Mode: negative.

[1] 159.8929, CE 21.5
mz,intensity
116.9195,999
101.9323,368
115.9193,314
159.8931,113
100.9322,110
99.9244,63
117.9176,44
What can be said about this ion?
Reads as inorganic or metal-containing ion. The spectrum may be mixed. Elutes at 1466 s.

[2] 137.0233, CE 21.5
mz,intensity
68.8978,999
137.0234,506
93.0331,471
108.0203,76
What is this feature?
Reads as inorganic or metal-containing ion. The spectrum may be mixed. Elutes at 1466 s.

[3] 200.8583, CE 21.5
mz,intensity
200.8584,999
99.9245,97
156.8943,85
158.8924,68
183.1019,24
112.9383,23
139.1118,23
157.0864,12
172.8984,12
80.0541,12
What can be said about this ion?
Reads as inorganic or metal-containing ion. Elutes at 1466 s.

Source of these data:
Organism: Solanum lycopersicum
Acquired on: Thermo Q Exactive Plus Orbitrap
Preparation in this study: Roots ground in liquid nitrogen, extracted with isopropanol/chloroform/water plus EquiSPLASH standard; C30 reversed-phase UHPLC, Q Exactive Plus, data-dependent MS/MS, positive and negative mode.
Strain: Moneymaker
Method: C30 reversed phase, negative mode
Material: roots
Extract: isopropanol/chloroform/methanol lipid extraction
Treatment: control (no waterlogging)
Dataset: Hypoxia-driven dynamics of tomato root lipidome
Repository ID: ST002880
